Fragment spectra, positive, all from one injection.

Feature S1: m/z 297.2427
67.055|58% C5H7+ / 69.070|26% C5H9+ / 71.086|19% C5H11+ / 79.054|19% C6H7+ / 81.070|100% C6H9+ / 83.086|18% C6H11+ / 85.101|37% C6H13+ / 93.070|33% C7H9+ / 95.086|89% C7H11+ / 107.086|25% C8H11+ / 109.101|37% C8H13+ / 113.096|40% C7H13O+ / 121.101|37% C9H13+ / 123.117|29% C9H15+ / 133.102|33% C10H13+ / 135.117|27% C10H15+ / 261.221|24% C18H29O+ / 279.232|81% C18H31O2+
Best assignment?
A weak lead: FA 18:1;O2, C18H34O4, [M+H-H2O]+. Confidence 0.54. Observed at 4.0 min.

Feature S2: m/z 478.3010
55.055|10% C4H7+ / 59.050|100% C3H7O+ / 81.070|12% C6H9+ / 83.049|14% C5H7O+ / 89.060|13% C4H9O2+ / 95.086|14% C7H11+ / 99.044|14% C5H7O2+ / 101.060|11% C5H9O2+ / 107.086|13% C8H11+ / 109.101|9% C8H13+ / 123.081|9% C8H11O+ / 125.096|15% C8H13O+ / 227.128|17% C12H19O4+ / 245.139|9% C12H21O5+ / 251.180|11% C19H23+ / 269.190|23% / 287.201|23% / 305.211|15%
Which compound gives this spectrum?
Ion C23H44NO9+, likely [M+NH4]+ of C23H40O9; structure open. This scan alone may not settle the call. Confidence 0.81. Observed at 4.0 min.

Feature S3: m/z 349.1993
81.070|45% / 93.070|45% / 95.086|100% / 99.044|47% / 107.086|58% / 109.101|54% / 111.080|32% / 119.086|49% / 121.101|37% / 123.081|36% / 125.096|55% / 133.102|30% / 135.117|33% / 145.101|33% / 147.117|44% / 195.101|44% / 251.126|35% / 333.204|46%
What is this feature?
By mass alone: 147.117 C11H15+, 145.101 C11H13+, 135.117 C10H15+, 133.102 C10H13+, 125.096 C8H13O+, 123.081 C8H11O+, 121.101 C9H13+, 119.086 C9H11+, 111.080 C7H11O+, 109.101 C8H13+, 107.086 C8H11+, 99.044 C5H7O2+, 95.086 C7H11+, 93.070 C7H9+, 81.070 C6H9+. Observed at 4.1 min.

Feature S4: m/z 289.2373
55.055|40% C4H7+ / 69.070|100% C5H9+ / 81.070|60% C6H9+ / 83.086|80% C6H11+ / 93.070|39% C7H9+ / 95.086|73% C7H11+ / 97.101|88% C7H13+ / 107.086|43% C8H11+ / 109.101|44% C8H13+ / 111.117|49% C8H15+ / 119.086|41% C9H11+ / 121.101|49% C9H13+ / 133.102|59% C10H13+ / 135.117|48% C10H15+ / 217.195|95% C16H25+ / 235.206|69% C16H27O+ / 244.206|46% / 272.201|51%
Which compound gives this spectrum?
Ion C16H33O4+, likely [M+H]+ of C16H32O4; structure open. Confidence 0.98. Observed at 4.1 min.
Candidates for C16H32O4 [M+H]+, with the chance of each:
  0.13 10,16-dihydroxyhexadecanoic acid, O=C(O)CCCCCCCCC(O)CCCCCCO
  0.05 9,16-dihydroxy-palmitic acid, O=C(O)CCCCCCCC(O)CCCCCCCO
  0.03 11,16-dihydroxyhexadecanoic acid, O=C(O)CCCCCCCCCC(O)CCCCCO
  0.79 something else

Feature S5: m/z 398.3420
71.086|1% C5H11+ / 81.070|3% C6H9+ / 89.060|1% / 93.070|2% C7H9+ / 95.086|2% C7H11+ / 99.044|4% / 101.060|2% / 105.070|2% C8H9+ / 107.086|3% C8H11+ / 109.065|1% C7H9O+ / 109.101|2% C8H13+ / 119.086|2% C9H11+ / 121.101|2% C9H13+ / 123.081|2% C8H11O+ / 125.096|2% C8H13O+ / 147.117|2% C11H15+ / 159.117|1% C12H15+ / 398.342|100% C27H44NO+ precursor
Best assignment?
Ion formula C27H44NO+; adduct and structure open. This ion alone may not settle the call. Confidence 0.98. Observed at 4.1 min.

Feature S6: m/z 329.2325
71.086|36% C5H11+ / 81.070|54% C6H9+ / 83.086|36% C6H11+ / 93.070|41% C7H9+ / 95.086|57% C7H11+ / 97.101|38% C7H13+ / 109.101|41% C8H13+ / 113.096|42% C7H13O+ / 121.101|43% C9H13+ / 125.096|36% C8H13O+ / 139.112|57% C9H15O+ / 157.122|44% C9H17O2+ / 193.123|52% / 211.133|67% C12H19O3+ / 275.201|37% C18H27O2+ / 277.216|83% / 293.211|90% C18H29O3+ / 295.227|100%
Which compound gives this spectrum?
Ion C18H33O5+, likely [M+H]+ of C18H32O5; structure open. Confidence 0.78. Observed at 4.1 min.

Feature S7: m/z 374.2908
81.070|48% C6H9+ / 93.070|36% C7H9+ / 95.086|33% C7H11+ / 99.044|32% C5H7O2+ / 107.086|37% C8H11+ / 109.101|39% C8H13+ / 119.086|31% C9H11+ / 123.081|34% C8H11O+ / 125.096|37% C8H13O+ / 133.101|29% C10H13+ / 137.097|35% C9H13O+ / 153.091|30% C9H13O2+ / 155.107|92% C9H15O2+ / 169.086|38% C9H13O3+ / 185.081|54% C9H13O4+ / 191.107|46% C12H15O2+ / 227.128|100% / 293.212|42% C18H29O3+
Best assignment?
Ion C20H40NO5+, likely [M+NH4]+ of C20H36O5; structure open. This scan alone may not settle the call. Confidence 0.85. Observed at 4.1 min.

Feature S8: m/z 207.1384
71.049|41% C4H7O+ / 84.960|100% / 93.070|43% C7H9+ / 95.049|23% C6H7O+ / 105.070|29% C8H9+ / 107.086|58% C8H11+ / 109.065|43% C7H9O+ / 119.086|36% C9H11+ / 123.081|33% C8H11O+ / 125.987|36% / 135.081|39% C9H11O+ / 137.097|28% C9H13O+ / 143.997|38% / 147.081|30% C10H11O+ / 147.117|30% C11H15+ / 149.096|76% C10H13O+ / 189.128|78% C13H17O+ / 207.138|71% C13H19O2+ precursor
What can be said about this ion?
Ion formula C13H19O2+; adduct and structure open. Confidence 1.00. Observed at 4.1 min.

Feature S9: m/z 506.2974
83.049|10% C5H7O+ / 107.086|13% C8H11+ / 109.101|16% C8H13+ / 111.044|16% C6H7O2+ / 121.101|10% C9H13+ / 125.096|25% C8H13O+ / 163.112|19% C11H15O+ / 171.102|14% C9H15O3+ / 181.122|19% C11H17O2+ / 189.113|18% C9H17O4+ / 191.107|24% C12H15O2+ / 202.084|14% / 209.118|11% C12H17O3+ / 227.128|100% C12H19O4+ / 228.132|14% / 245.139|33% C12H21O5+ / 283.154|29% C15H23O5+ / 453.249|15% C24H37O8+
Identity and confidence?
Ion C24H44NO10+, likely [M+NH4]+ of C24H40O10; structure open. Confidence 0.86. Observed at 4.1 min.

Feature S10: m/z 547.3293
55.055|4% C4H7+ / 59.050|4% / 83.049|3% / 83.086|5% C6H11+ / 95.049|2% / 95.086|2% / 99.044|3% / 125.096|2% / 126.092|5% C7H12NO+ / 180.102|3% / 255.149|100% C16H19N2O+ / 256.153|17% / 271.144|5% C16H19N2O2+ / 362.224|3% / 422.244|82% C25H32N3O3+ / 423.247|27% / 424.251|2% / 547.329|15% C32H43N4O4+ precursor
What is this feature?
Ion C32H43N4O4+, likely [M+H]+ of C32H42N4O4; structure open. This scan alone may not settle the call. Confidence 0.71. Observed at 4.1 min.

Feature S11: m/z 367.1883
57.070|3% / 81.070|3% / 93.070|3% / 95.086|4% / 99.044|3% / 107.086|3% / 109.065|3% / 109.101|3% / 134.984|6% C5H4KO2+ / 147.117|3% / 152.995|25% C5H6KO3+ / 157.122|7% C9H17O2+ / 162.979|21% C6H4KO3+ / 180.990|100% C6H6KO4+ / 181.993|4% / 199.001|3% / 237.053|6% C10H14KO4+ / 311.126|3%
Which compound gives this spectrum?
Tentative composition C18H32KO5+. This ion alone may not settle the call. Confidence 0.85. Observed at 4.1 min.

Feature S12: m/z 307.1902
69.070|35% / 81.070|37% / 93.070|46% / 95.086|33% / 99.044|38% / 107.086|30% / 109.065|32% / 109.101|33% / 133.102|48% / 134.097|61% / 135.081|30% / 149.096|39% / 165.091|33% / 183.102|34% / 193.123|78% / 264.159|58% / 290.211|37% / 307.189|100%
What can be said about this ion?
By mass alone: 149.096 C10H13O+, 135.081 C9H11O+, 134.097 C9H12N+, 133.102 C10H13+, 109.101 C8H13+, 109.065 C7H9O+, 107.086 C8H11+, 99.044 C5H7O2+, 95.086 C7H11+, 93.070 C7H9+, 81.070 C6H9+, 69.070 C5H9+. Observed at 4.2 min.

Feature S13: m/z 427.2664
81.070|9% C6H9+ / 83.049|9% C5H7O+ / 93.070|8% C7H9+ / 95.086|11% C7H11+ / 97.065|8% C6H9O+ / 99.044|15% C5H7O2+ / 101.060|8% C5H9O2+ / 107.086|11% C8H11+ / 121.101|9% C9H13+ / 123.081|11% C8H11O+ / 125.096|16% C8H13O+ / 133.102|10% C10H13+ / 137.096|10% C9H13O+ / 149.060|9% C9H9O2+ / 165.091|9% C10H13O2+ / 183.102|15% C10H15O3+ / 393.227|9% / 427.267|100% C21H40NaO7+ precursor
Identity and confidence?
Ion C21H40NaO7+, likely [M+Na]+ of C21H40O7; structure open. Class: Fatty Acyls. This ion alone may not settle the call. Confidence 0.87. Observed at 4.2 min.

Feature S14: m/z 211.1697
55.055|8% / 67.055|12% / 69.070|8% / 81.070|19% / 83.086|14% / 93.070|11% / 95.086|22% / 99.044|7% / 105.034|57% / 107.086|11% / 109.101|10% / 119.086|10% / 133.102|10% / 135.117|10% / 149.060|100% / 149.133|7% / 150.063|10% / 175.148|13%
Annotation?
Ion C13H23O2+, likely [M+H]+ of C13H22O2; structure open. Observed at 4.2 min.

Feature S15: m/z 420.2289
95.085|3% / 124.076|4% / 130.066|32% C9H8N+ / 131.069|4% / 166.086|66% C9H12NO2+ / 167.090|5% / 180.102|22% C10H14NO2+ / 181.105|2% / 291.170|11% C16H23N2O3+ / 295.144|100% C18H19N2O2+ / 296.148|21% / 303.171|7% C17H23N2O3+
Annotation?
Tentative composition C25H30N3O3+. Confidence 0.61. Observed at 4.2 min.

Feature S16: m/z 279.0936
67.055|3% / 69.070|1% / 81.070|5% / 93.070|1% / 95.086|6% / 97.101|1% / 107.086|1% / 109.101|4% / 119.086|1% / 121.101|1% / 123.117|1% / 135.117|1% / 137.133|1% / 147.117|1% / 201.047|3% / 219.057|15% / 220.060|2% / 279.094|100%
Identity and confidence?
Ion formula C18H16OP+; adduct and structure open. Observed at 4.2 min.

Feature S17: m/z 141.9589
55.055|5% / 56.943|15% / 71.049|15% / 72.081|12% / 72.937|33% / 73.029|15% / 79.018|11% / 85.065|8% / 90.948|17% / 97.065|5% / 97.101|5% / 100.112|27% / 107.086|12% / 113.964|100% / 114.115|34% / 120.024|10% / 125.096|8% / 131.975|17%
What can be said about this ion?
Likely inorganic or metal-containing ion. Confidence 0.80. Observed at 4.2 min.

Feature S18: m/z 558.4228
57.034|7% C3H5O+ / 59.050|100% C3H7O+ / 60.053|4% / 89.060|5% C4H9O2+ (piece *COC(C)CO) / 99.081|2% / 107.086|2% / 109.101|2% / 115.076|4% / 117.091|30% C6H13O2+ / 118.095|3% / 125.097|2% / 133.086|2% / 175.133|11% C9H19O3+ / 233.175|3%
What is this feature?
[M+NH4]+ of C27H56O10, probably PPG (9), CC(O)COC(C)COC(C)COC(C)COC(C)COC(C)COC(C)COC(C)COC(C)CO. Class: Organooxygen compounds. Confidence 0.89. Observed at 4.2 min.
Candidates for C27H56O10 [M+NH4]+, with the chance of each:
  0.89 PPG (9), CC(O)COC(C)COC(C)COC(C)COC(C)COC(C)COC(C)COC(C)COC(C)CO
  0.11 something else

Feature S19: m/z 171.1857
55.055|4% / 67.055|9% C5H7+ / 72.045|5% / 72.081|6% C4H10N+ / 83.086|5% C6H11+ / 86.097|3% / 88.953|4% / 89.071|6% / 100.112|100% C6H14N+ / 101.116|6% / 109.101|11% / 113.107|9% C6H13N2+ / 122.019|3% / 128.144|7% C8H18N+ / 130.967|4% / 142.147|29% / 148.977|4% / 171.186|9% C10H23N2+ precursor
Identity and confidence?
Ion C10H23N2+, likely [M+H]+ of C10H22N2; structure open. Confidence 0.87. Observed at 4.2 min.
Candidates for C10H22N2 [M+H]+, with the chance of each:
  0.17 N,N,N',N'-tetraethylethene-1,2-diamine, CCN(C=CN(CC)CC)CC
  0.83 something else

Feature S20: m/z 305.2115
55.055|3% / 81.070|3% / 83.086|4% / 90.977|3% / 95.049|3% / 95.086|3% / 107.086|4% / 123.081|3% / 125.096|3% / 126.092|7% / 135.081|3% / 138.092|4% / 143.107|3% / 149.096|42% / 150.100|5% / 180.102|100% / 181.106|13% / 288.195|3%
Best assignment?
By mass alone: 149.096 C10H13O+, 126.092 C7H12NO+. Observed at 4.2 min.

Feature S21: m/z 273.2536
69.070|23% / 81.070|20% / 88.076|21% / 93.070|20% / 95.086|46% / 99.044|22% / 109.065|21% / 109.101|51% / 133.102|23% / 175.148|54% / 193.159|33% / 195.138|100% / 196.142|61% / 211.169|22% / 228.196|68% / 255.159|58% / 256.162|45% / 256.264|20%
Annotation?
Neutral losses: C2H7N to 228.196. By mass alone: 109.101 C8H13+, 95.086 C7H11+, 88.076 C4H10NO+, 81.070 C6H9+, 69.070 C5H9+. Observed at 4.2 min.

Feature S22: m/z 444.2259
59.050|18% C3H7O+ / 81.070|14% C6H9+ / 89.060|20% / 93.070|14% C7H9+ / 95.086|15% C7H11+ / 99.044|18% C5H7O2+ / 105.034|36% C7H5O+ / 109.065|15% C7H9O+ / 130.065|20% C9H8N+ / 148.073|25% C7H11NNaO+ / 149.060|50% C9H9O2+ / 163.075|100% C10H11O2+ / 164.079|14% / 202.084|88% C10H13NNaO2+ / 247.118|15% C12H18NNaO3+• / 315.168|35% C16H24N2NaO3+ / 327.168|20% C17H24N2NaO3+ / 444.226|62% C25H31N3NaO3+ precursor
Best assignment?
Ion C25H31N3NaO3+, likely [M+Na]+ of C25H31N3O3; structure open. This ion alone may not settle the call. Confidence 0.84. Observed at 4.2 min.

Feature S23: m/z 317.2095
69.070|7% C5H9+ / 81.070|13% C6H9+ / 93.070|18% C7H9+ / 95.086|18% C7H11+ / 97.065|7% C6H9O+ / 107.086|8% C8H11+ / 109.065|7% C7H9O+ / 109.101|10% C8H13+ / 111.081|8% C7H11O+ / 119.086|7% C9H11+ / 121.101|8% C9H13+ / 123.081|6% C8H11O+ / 125.096|9% C8H13O+ / 135.117|10% C10H15+ / 145.101|6% C11H13+ / 265.180|11% C16H25O3+ / 301.216|9% / 317.209|100% C18H30NaO3+ precursor
What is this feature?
Ion C18H30NaO3+, likely [M+Na]+ of C18H30O3; structure open. This ion alone may not settle the call. Confidence 0.72. Observed at 4.2 min.

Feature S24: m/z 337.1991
81.070|7% C6H9+ / 93.070|10% C7H9+ / 95.049|5% C6H7O+ / 95.086|9% C7H11+ / 105.070|5% C8H9+ / 107.086|5% C8H11+ / 109.065|4% C7H9O+ / 109.101|6% C8H13+ / 119.086|5% C9H11+ / 121.101|5% C9H13+ / 127.076|7% C7H11O2+ / 135.117|5% C10H15+ / 149.096|6% C10H13O+ / 192.139|6% / 197.154|8% C12H21O2+ / 319.226|6% / 320.225|4% / 337.199|100% C17H30NaO5+ precursor
Which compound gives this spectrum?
Tentative composition C17H30NaO5+. This ion alone may not settle the call. Confidence 0.72. Observed at 4.3 min.

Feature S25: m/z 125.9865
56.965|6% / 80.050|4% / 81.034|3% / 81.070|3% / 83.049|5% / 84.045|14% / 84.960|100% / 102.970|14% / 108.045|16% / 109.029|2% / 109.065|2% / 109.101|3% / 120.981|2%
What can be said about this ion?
Probably not a sample metabolite as such: calcium adduct ion, CaC3H4NO2+. Confidence 0.65. Observed at 4.3 min.

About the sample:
Source: Homo sapiens
Acquired on: Q Exactive
Study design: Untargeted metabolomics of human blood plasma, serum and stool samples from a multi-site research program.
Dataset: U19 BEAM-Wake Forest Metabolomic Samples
Keywords: Serum, Plasma, Fecal
